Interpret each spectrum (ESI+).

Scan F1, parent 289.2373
227.199 <10000> C14H27O2+
180.080 <5200>
228.205 <1648>
181.080 <1538>
183.172 <1428> C12H23O+
85.101 <1062> C6H13+
109.098 <1044>
95.084 <989> C7H11+
97.100 <787> C7H13+
119.085 <787> C9H11+
195.097 <751>
232.001 <751>
128.050 <732>
211.213 <732>
ID: Best ion formula, uncertain: C16H33O4+. Estimated probability 0.85. Elutes at 310 s.
Ranked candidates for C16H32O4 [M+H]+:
  0.38 Diethylene glycol monolaurate, CCCCCCCCCCCC(=O)OCCOCCO
  0.11 2-(1-hydroxyethoxy)ethyl 2-ethyl-5,6,6-trimethylheptanoate, CCC(CCC(C)C(C)(C)C)C(=O)OCCOC(C)O
  0.03 10,16-dihydroxyhexadecanoic acid, O=C(O)CCCCCCCCC(O)CCCCCCO
  0.48 not listed

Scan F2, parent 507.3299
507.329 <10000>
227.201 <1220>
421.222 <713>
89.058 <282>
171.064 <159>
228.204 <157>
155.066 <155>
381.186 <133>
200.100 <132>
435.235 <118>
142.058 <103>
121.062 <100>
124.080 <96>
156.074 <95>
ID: C27H48NaO7+; most likely C27H48O7 as [M+Na]+. No structure assigned. Elutes at 313 s.

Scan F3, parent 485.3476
89.059 <10000>
133.085 <6567>
291.232 <4604>
227.201 <4539>
359.210 <4226>
121.064 <3469> C8H9O+
165.092 <3191>
147.078 <2306>
177.111 <2205>
209.116 <2186> C12H17O3+
485.348 <2150> precursor
247.203 <2085>
85.100 <1642> C6H13+
95.085 <1633> C7H11+
ID: C27H49O7+; most likely C27H48O7 as [M+H]+. No structure assigned. Another ion of the same compound would help confirm this. Estimated probability 0.88. Elutes at 316 s.

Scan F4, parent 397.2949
271.154 <10000>
121.064 <8994> C8H9O+
89.059 <7139>
165.090 <3633> C10H13O2+
209.116 <3135> C12H17O3+
133.083 <3108>
85.100 <2585> C6H13+
272.160 <2078>
177.113 <2052>
183.099 <1874>
127.150 <1448>
247.202 <1342>
395.231 <1155>
93.071 <1101>
ID: Composition C23H41O5+; not identified further. Estimated probability 0.98. Elutes at 316 s.

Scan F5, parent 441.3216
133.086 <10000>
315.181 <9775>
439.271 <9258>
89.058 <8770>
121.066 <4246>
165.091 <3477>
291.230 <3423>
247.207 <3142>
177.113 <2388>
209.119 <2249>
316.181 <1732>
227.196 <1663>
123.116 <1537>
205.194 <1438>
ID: Composition C25H45O6+; not identified further. This scan alone may not settle the call. Elutes at 316 s.

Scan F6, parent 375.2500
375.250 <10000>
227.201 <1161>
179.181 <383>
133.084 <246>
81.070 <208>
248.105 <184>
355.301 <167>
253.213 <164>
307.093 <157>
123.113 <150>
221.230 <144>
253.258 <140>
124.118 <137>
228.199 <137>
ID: Small ions: 81.070 C6H9+. Elutes at 317 s.

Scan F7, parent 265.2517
265.251 <10000> precursor
247.241 <3804> C18H31+
95.085 <1788> C7H11+
83.084 <1423> C6H11+
81.069 <1411> C6H9+
135.116 <1338> C10H15+
121.100 <1266> C9H13+
149.131 <1184> C11H17+
97.100 <1030> C7H13+
109.100 <952> C8H13+
111.117 <806> C8H15+
93.068 <720> C7H9+
163.146 <705> C12H19+
107.084 <651>
ID: Composition C18H33O+; not identified further. Likely class: Fatty Acyls. Estimated probability 1.00. Elutes at 320 s.

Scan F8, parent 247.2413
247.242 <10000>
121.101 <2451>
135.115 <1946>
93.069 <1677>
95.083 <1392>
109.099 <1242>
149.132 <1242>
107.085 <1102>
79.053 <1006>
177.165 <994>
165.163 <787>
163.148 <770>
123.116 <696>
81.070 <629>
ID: Small ions: 165.163 C12H21+, 163.148 C12H19+, 149.132 C11H17+, 123.116 C9H15+, 121.101 C9H13+, 107.085 C8H11+, 93.069 C7H9+, 81.070 C6H9+, 79.053 C6H7+. Elutes at 320 s.

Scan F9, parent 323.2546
323.255 <10000> precursor
265.253 <8838> C18H33O+
283.262 <5674> C18H35O2+
247.242 <5029>
171.136 <1991> C10H19O2+
139.110 <1976> C9H15O+
135.117 <1967> C10H15+
85.099 <1957>
195.174 <1843> C13H23O+
149.131 <1819> C11H17+
163.147 <1750> C12H19+
81.068 <1598>
177.163 <1494> C13H21+
143.107 <1353>
ID: Best ion formula, uncertain: C18H36NaO3+. Estimated probability 0.85. Elutes at 320 s.

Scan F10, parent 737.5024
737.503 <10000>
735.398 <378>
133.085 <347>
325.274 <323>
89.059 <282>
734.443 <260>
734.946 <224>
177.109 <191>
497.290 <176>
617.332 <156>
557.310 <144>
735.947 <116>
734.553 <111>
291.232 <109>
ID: Small ions: 133.085 C6H13O3+, 89.059 C4H9O2+. Possible markers: 133.085 (polyethylene glycol unit), 89.059 (polyethylene glycol unit). Elutes at 322 s.

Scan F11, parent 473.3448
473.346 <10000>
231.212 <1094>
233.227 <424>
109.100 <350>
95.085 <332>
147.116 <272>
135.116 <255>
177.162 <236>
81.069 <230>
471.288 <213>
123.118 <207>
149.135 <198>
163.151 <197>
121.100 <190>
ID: Small ions: 147.116 C11H15+, 135.116 C10H15+, 121.100 C9H13+, 109.100 C8H13+, 95.085 C7H11+, 81.069 C6H9+. Elutes at 328 s.

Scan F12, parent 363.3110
89.059 <10000>
133.086 <4766>
195.124 <4448>
99.117 <1655> C7H15+
177.114 <1420>
85.100 <1036> C6H13+
169.198 <1030>
107.070 <834> C4H11O3+
363.314 <814>
196.126 <774>
90.062 <619>
134.089 <599>
113.131 <552> C8H17+
108.071 <478>
ID: Tentatively 3,6,9,12-Tetraoxatetracosan-1-ol, CCCCCCCCCCCCOCCOCCOCCOCCO or a related isomer (C20H42O5, [M+H]+). Likely class: Organooxygen compounds. Estimated probability 0.56. Elutes at 329 s.
Ranked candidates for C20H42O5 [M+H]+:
  0.40 3,6,9,12-Tetraoxatetracosan-1-ol, CCCCCCCCCCCCOCCOCCOCCOCCO
  0.60 not listed

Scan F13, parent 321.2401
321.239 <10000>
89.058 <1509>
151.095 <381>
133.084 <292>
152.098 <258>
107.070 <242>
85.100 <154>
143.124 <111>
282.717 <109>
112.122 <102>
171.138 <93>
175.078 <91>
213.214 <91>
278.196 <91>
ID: Best ion formula, uncertain: C18H34NaO3+. Another ion of the same compound would help confirm this. Elutes at 330 s.

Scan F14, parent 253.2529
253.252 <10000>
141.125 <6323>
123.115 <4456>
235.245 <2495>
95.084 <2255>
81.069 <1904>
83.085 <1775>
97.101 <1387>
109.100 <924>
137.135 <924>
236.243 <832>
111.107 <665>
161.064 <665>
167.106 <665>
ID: Small ions: 109.100 C8H13+, 97.101 C7H13+, 95.084 C7H11+, 83.085 C6H11+, 81.069 C6H9+. Elutes at 332 s.

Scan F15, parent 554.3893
227.200 <10000> C14H27O2+
228.204 <1316>
554.390 <1127> precursor
ID: C27H56NO10+; most likely C27H52O10 as [M+NH4]+. No structure assigned. Estimated probability 0.79. Elutes at 335 s.

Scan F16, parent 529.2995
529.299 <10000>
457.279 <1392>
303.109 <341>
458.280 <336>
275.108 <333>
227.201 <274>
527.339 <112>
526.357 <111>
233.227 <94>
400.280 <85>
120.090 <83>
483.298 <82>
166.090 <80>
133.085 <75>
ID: Small ions: 133.085 C6H13O3+. Elutes at 336 s.

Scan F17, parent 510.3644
227.201 <10000> C14H27O2+
228.204 <1448>
510.362 <521> precursor
ID: C25H52NO9+; most likely C25H48O9 as [M+NH4]+. No structure assigned. Estimated probability 0.79. Elutes at 337 s.
Ranked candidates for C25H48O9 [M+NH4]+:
  0.47 CCCCCCCCCCCC(=O)OCCOCCOCCOCCOCCOCCC(=O)O
  0.17 CCCCCCCCCCCC(=O)OCCOCCOCCOCCOCCOCC(=O)OC
  0.36 not listed

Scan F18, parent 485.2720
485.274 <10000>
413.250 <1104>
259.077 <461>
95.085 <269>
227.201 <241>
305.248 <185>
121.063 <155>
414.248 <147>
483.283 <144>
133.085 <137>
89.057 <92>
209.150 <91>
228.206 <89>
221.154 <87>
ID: Small ions: 95.085 C7H11+. Elutes at 338 s.

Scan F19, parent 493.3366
227.200 <10000> C14H27O2+
435.274 <1136>
228.205 <938>
81.069 <728> C6H9+
121.100 <670> C9H13+
135.116 <416> C10H15+
89.058 <396>
123.116 <394>
255.231 <383>
375.250 <374>
107.087 <350>
433.290 <330>
95.084 <323>
109.100 <321>
ID: C25H49O9+; most likely C25H48O9 as [M+H]+. No structure assigned. Estimated probability 0.85. Elutes at 339 s.
Ranked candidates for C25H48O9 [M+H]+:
  0.34 CCCCCCCCCCCC(=O)OCCOCCOCCOCCOCCOCCC(=O)O
  0.15 CCCCCCCCCCCC(=O)OCCOCCOCCOCCOCCOCC(=O)OC
  0.51 not listed

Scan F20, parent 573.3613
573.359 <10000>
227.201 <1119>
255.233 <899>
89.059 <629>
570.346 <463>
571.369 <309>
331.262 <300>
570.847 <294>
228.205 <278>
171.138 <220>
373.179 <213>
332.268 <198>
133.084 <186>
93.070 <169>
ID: Small ions: 93.070 C7H9+, 89.059 C4H9O2+. Possible markers: 89.059 (polyethylene glycol unit). Elutes at 340 s.

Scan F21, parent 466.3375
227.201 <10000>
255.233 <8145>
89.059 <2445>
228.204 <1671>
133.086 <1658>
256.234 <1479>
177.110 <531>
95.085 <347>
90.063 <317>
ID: Small ions: 133.086 C6H13O3+, 89.059 C4H9O2+. Possible markers: 133.086 (polyethylene glycol unit), 89.059 (polyethylene glycol unit). Elutes at 340 s.

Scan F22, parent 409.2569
409.256 <10000> precursor
349.237 <2563> C21H33O4+
228.204 <735>
227.199 <701> C14H27O2+
407.279 <540>
123.119 <406>
229.203 <378>
350.235 <357>
81.068 <347>
207.211 <280> C15H27+
95.086 <273> C7H11+
111.114 <228>
83.086 <161> C6H11+
125.137 <158>
ID: Best ion formula, uncertain: C23H37O6+. Estimated probability 0.57. Elutes at 341 s.

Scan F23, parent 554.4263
255.232 <10000> C16H31O2+
256.234 <1499>
227.200 <479> C14H27O2+
537.398 <457> C28H57O9+
554.428 <323> precursor
89.059 <309>
ID: Likely CCCCCCCCCCCCCC(=O)OCCOCCOCCOCCOCCOCCOCCO or a close isomer (C28H56O9, [M+NH4]+). Likely class: Fatty Acyls. Estimated probability 0.74. Elutes at 352 s.
Ranked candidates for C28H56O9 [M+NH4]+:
  0.74 CCCCCCCCCCCCCC(=O)OCCOCCOCCOCCOCCOCCOCCO
  0.26 not listed

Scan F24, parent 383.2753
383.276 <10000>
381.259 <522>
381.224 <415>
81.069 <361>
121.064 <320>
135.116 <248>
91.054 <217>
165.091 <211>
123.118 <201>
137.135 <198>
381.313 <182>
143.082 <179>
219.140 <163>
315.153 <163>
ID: Small ions: 135.116 C10H15+, 121.064 C8H9O+, 91.054 C7H7+, 81.069 C6H9+. Possible markers: 91.054 (benzyl or tropylium). Elutes at 357 s.

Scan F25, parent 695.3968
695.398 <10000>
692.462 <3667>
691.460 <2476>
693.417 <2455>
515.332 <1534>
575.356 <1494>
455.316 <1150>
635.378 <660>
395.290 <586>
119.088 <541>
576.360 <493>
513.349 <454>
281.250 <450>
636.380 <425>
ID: Neutral losses: C6H12O6 to 515.332. Elutes at 361 s.

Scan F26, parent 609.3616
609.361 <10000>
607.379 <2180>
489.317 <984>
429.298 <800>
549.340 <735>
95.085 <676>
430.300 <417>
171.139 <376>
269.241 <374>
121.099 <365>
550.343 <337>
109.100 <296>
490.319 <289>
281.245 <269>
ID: Neutral losses: C2H4O2 to 549.340, C6H12O6 to 429.298. Small ions: 109.100 C8H13+, 95.085 C7H11+. Elutes at 362 s.

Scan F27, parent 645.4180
645.418 <10000> precursor
255.231 <352> C16H31O2+
133.085 <123> C6H13O3+
171.137 <118> C10H19O2+
642.474 <104>
643.401 <102>
501.304 <101>
89.058 <69> C4H9O2+
172.140 <63>
ID: Tentatively CCCCCCCC(=O)OCCOCCOCCOCCOCCOCCOCCOCCOC(=O)CCCCCCC or a related isomer (C32H62O11, [M+Na]+). Likely class: Fatty Acyls. Estimated probability 0.50. Elutes at 363 s.
Ranked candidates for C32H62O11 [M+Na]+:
  0.30 CCCCCCCC(=O)OCCOCCOCCOCCOCCOCCOCCOCCOC(=O)CCCCCCC
  0.25 CCCCC(CC)C(=O)OCCOCCOCCOCCOCCOCCOCCOCCOC(=O)C(CC)CCCC
  0.07 CCCCCCCC(=O)OCCOCCOCCOCCOCCOCCOCCOCCOC(=O)C(CC)CCCC
  0.38 not listed

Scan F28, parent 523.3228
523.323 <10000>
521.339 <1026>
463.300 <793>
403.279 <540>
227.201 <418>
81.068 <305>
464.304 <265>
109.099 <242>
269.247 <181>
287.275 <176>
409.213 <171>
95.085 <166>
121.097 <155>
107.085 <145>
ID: Best ion formula, uncertain: C27H48NaO8+. This scan alone may not settle the call. Elutes at 364 s.

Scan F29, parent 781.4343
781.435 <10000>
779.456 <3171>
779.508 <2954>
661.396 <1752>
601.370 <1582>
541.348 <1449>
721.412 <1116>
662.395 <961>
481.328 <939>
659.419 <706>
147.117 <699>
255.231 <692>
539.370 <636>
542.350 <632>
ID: Best ion formula, uncertain: C41H65O14+. This scan alone may not settle the call. Elutes at 366 s.

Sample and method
Source: Homo sapiens
MS platform: maXis
Material: feces (swab extract)
Extract: 90% ethanol-water
Title: AMG Veg 500 09222016
MassIVE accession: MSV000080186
